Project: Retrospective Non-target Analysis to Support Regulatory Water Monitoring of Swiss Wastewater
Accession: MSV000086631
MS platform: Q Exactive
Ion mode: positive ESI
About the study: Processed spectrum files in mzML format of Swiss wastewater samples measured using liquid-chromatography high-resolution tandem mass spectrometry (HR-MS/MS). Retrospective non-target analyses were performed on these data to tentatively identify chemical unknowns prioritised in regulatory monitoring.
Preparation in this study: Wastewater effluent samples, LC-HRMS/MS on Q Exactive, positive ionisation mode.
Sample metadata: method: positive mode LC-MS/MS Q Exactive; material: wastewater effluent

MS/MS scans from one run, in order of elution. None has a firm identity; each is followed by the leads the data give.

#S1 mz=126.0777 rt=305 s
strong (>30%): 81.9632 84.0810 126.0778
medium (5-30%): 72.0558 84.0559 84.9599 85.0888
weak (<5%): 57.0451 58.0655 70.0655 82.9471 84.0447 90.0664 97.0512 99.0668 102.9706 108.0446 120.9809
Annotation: Ion formula probably C4H8N5+. This scan alone may not settle the call. Much of the strong signal is not assigned to this ion.

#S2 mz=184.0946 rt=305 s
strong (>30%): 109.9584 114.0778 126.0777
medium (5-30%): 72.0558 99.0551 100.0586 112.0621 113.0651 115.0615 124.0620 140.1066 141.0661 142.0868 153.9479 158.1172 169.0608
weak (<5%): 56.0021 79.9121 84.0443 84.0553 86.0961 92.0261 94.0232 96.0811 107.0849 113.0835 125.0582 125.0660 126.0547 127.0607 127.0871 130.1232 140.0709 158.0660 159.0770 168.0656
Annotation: Small ions: 142.0868 C7H12NO2+, 141.0661 C6H9N2O2+.

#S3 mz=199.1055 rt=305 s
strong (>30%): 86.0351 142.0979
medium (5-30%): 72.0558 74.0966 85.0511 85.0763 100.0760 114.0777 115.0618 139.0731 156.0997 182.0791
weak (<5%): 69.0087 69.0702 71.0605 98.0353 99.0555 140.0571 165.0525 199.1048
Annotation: Mass differences fit NH3 to 182.0791, HNCO to 156.0997. Small ions: 142.0979 C6H12N3O+, 100.0760 C5H10NO+, 85.0763 C4H9N2+, 74.0966 C4H12N+.

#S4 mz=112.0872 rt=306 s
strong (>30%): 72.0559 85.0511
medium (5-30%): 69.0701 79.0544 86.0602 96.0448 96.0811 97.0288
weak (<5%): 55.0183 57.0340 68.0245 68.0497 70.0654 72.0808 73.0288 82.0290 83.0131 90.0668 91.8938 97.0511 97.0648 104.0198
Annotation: Ion formula probably C5H10N3+. This spectrum alone may not be enough to confirm it.
Structure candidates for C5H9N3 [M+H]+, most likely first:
- Histamine, NCCc1c[nH]cn1 (0.35)
- none of these (0.65)

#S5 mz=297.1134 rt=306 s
strong (>30%): 72.0558 213.0697 [C9H13N2O2S+ loss of C2H4N4] 297.1135 [C11H17N6O2S+ (precursor)]
medium (5-30%): 85.0511 106.0654 [C7H8N+] 112.0620 120.0117 [C3H6NO2S+] 140.0934 [C5H10N5+] 156.0116 [C6H6NO2S+] 184.0431 [C8H10NO2S+] 226.0649 [C9H12N3O2S+ loss of C2H5N3] 268.0865 [C10H14N5O2S+ loss of CH3N]
weak (<5%): 56.0498 93.0575 94.0653 97.0512 99.0558 113.0701 114.0777 120.0810 140.0169 158.1041 201.0697 251.0599 255.0913 280.0868
Annotation: C11H17N6O2S+; most likely C11H16N6O2S as [M+H]+. No structure assigned.
Structure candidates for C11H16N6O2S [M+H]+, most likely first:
- NC1=NCN(CCS(=O)(=O)Nc2ccccc2)C(N)=N1 (in silico) (0.11)
- none of these (0.89)

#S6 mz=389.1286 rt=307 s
strong (>30%): 149.0241 [C8H5O3+] 215.0642 [C6H12N2NaO5+] 259.0907 [C8H16N2NaO6+] 270.0707 [C8H13N3NaO6+]
medium (5-30%): 85.0261 [C2H6NaO2+] 92.0895 97.0969 101.0603 [C5H9O2+] 111.0445 [C6H7O2+] 127.0506 [C5H7N2O2+] 129.0542 [C6H9O3+] 140.0323 [C4H7NNaO3+] 153.0271 [C4H6N2NaO3+] 197.0531 241.0802 [C8H14N2NaO5+] 389.1307 [C12H22N4NaO9+ (precursor)]
Annotation: C12H22N4NaO9+; most likely C12H22N4O9 as [M+Na]+. No structure assigned. This scan alone may not settle the call.
Structure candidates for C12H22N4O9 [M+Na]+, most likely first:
- CCOC(=O)NNC(=O)OCCOCCOC(=O)NNC(=O)OCC (0.45)
- none of these (0.55)

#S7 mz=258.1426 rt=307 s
strong (>30%): 114.0779 126.0778 138.0778 [C5H8N5+] 198.1104
medium (5-30%): 60.0560 72.0558 100.0760 114.1029 139.0725 156.0984 186.1102 258.1454 [C7H16N9O2+ (precursor)]
weak (<5%): 50.9108 71.0878 84.0557 84.9601 101.0821 104.1074 115.0612 144.0884 168.1006 234.9313
Annotation: Ion formula probably C7H16N9O2+.

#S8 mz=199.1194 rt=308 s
strong (>30%): 72.0559 86.0351 100.0760 [C5H10NO+ loss of C3H5N3O]
medium (5-30%): 69.0701 [C5H9+] 74.0966 [C4H12N+] 85.0511 85.0762 [C4H9N2+] 114.0778 115.0618 139.0731 142.0979 [C6H12N3O+ loss of C2H3NO] 156.0997 182.0791
weak (<5%): 83.0858 93.0701 95.0859 98.0352 99.0557 107.0860 111.1174 121.1013 127.0733 135.0807 140.0577 140.0709 153.0913 153.1029 154.0869 165.0519 181.0703 181.0988
Annotation: C8H15N4O2+; most likely C8H14N4O2 as [M+H]+. No structure assigned.
